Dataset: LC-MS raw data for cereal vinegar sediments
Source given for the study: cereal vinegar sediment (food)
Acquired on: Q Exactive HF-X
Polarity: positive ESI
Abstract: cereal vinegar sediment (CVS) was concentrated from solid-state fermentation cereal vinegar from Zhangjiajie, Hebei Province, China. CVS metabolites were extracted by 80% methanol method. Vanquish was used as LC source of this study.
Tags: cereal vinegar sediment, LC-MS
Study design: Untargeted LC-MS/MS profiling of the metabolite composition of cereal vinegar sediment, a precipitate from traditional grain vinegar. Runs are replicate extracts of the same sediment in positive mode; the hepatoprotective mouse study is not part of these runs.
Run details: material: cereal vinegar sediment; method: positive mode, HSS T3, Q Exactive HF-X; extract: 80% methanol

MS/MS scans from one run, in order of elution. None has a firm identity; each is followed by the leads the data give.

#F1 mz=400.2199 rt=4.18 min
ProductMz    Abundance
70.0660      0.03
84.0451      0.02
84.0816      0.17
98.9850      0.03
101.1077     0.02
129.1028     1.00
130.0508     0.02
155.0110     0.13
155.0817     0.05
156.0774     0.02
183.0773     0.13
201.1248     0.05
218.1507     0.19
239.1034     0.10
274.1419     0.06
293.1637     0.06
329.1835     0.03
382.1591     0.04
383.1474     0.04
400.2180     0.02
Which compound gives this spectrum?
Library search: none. No formula scored well. Fragments with one fitting formula: 129.1028 C6H13N2O+, 84.0816 C5H10N+.

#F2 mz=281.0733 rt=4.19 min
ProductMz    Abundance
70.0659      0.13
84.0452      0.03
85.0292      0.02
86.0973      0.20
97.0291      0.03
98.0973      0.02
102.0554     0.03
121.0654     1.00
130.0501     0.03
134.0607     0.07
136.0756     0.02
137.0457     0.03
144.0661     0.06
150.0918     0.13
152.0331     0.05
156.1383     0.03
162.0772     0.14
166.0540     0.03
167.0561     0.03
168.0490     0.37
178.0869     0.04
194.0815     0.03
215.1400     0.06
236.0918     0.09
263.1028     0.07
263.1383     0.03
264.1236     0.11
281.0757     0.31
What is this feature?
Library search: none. Candidate ion formulas, none certain: C16H13N2OS+, score 0.15. Fragments with one fitting formula: 144.0661 C6H10NO3+, 86.0973 C5H12N+, 70.0659 C4H8N+.

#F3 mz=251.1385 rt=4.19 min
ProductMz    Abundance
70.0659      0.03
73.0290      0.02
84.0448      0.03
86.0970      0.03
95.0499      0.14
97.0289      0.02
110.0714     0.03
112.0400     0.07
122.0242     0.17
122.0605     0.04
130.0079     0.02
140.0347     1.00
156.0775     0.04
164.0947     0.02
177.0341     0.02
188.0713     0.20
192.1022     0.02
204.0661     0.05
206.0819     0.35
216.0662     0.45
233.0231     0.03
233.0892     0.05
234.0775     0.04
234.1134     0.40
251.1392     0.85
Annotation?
Best ion formula, uncertain: C13H19N2O3+. Confidence 0.72.
Peak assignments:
  95.0499: C6H7O+
  112.0400: C5H6NO2+
  122.0242: C6H4NO2+
  122.0605: C7H8NO+
  140.0347: C6H6NO3+
  188.0713: C11H10NO2+ (loss of C2H9NO)
  206.0819: C11H12NO3+ (loss of C2H7N)
  234.1134: C13H16NO3+ (loss of NH3)
  251.1392: C13H19N2O3+ precursor

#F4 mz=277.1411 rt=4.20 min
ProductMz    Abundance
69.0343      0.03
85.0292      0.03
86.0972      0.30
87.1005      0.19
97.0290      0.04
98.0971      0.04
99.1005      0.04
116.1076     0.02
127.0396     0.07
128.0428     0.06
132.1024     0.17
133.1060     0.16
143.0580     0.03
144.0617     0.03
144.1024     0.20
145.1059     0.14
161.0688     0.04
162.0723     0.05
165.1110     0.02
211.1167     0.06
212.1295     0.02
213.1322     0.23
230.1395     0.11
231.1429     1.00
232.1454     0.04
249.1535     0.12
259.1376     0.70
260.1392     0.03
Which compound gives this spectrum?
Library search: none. No formula scored well. Fragments with one fitting formula: 144.1024 C7H14NO2+, 132.1024 C6H14NO2+, 127.0396 C6H7O3+, 86.0972 C5H12N+.

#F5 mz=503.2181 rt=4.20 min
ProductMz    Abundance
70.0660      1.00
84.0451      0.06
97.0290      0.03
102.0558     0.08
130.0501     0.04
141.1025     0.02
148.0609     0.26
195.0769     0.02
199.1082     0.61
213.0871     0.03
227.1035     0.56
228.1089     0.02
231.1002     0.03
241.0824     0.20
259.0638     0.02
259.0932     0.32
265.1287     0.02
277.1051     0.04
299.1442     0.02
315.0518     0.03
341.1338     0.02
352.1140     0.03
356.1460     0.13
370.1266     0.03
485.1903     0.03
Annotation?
Best ion formula, uncertain: C20H32N5O10+. The selected precursor is its M+1 isotope peak. Confidence 0.61.

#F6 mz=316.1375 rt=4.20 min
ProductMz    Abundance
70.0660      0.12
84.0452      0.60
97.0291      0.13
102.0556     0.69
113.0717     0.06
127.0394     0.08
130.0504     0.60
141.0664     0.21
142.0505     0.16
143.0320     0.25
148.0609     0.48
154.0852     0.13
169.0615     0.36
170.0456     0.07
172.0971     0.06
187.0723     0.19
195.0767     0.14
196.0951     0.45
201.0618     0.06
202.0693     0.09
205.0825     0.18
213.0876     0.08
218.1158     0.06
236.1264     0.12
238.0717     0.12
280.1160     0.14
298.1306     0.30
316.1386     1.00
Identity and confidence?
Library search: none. Candidate ion formulas, none certain: C12H23NNaO7+, score 0.17. Precursor loses C6H10O5 to 154.0852. Fragments with one fitting formula: 169.0615 C7H9N2O3+, 141.0664 C6H9N2O2+, 130.0504 C5H8NO3+, 127.0394 C6H7O3+, 113.0717 C5H9N2O+, 102.0556 C4H8NO2+, 97.0291 C5H5O2+, 84.0452 C4H6NO+, 70.0660 C4H8N+.

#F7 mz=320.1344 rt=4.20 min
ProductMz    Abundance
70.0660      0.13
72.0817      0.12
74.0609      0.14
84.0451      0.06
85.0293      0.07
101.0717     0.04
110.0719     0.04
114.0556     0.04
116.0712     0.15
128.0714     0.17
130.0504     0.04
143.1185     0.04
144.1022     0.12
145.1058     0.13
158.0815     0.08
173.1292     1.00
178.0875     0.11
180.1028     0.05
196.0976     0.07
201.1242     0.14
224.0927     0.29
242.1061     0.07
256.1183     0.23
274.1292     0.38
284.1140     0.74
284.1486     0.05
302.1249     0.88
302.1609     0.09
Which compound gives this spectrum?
C13H22NO8+; most likely C13H21NO8 as [M+H]+. No structure assigned. Class: Carboxylic acids and derivatives. Confidence 0.97.
Peak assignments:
  70.0660: C4H8N+
  72.0817: C4H10N+
  74.0609: C3H8NO+
  84.0451: C4H6NO+
  85.0293: C4H5O2+
  114.0556: C5H8NO2+
  116.0712: C5H10NO2+
  128.0714: C6H10NO2+
  130.0504: C5H8NO3+
  144.1022: C7H14NO2+
  158.0815: C7H12NO3+
  178.0875: C10H12NO2+
  180.1028: C10H14NO2+
  196.0976: C10H14NO3+
  224.0927: C11H14NO4+ (loss of C2H8O4)
  256.1183: C12H18NO5+ (loss of CH2O2 + H2O)
  274.1292: C12H20NO6+ (loss of CH2O2)
  284.1140: C13H18NO6+ (loss of 2 H2O)
  302.1249: C13H20NO7+ (loss of H2O)

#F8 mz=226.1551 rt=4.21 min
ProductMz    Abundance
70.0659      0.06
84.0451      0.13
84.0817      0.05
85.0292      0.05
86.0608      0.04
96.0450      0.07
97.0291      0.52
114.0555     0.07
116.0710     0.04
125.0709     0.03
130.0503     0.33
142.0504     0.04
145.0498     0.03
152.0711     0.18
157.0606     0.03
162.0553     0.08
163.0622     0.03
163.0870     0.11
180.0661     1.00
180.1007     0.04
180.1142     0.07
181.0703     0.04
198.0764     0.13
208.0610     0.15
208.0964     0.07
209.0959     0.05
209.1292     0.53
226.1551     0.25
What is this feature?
The ion is C11H20N3O2+. Another ion of the same compound would help confirm this.
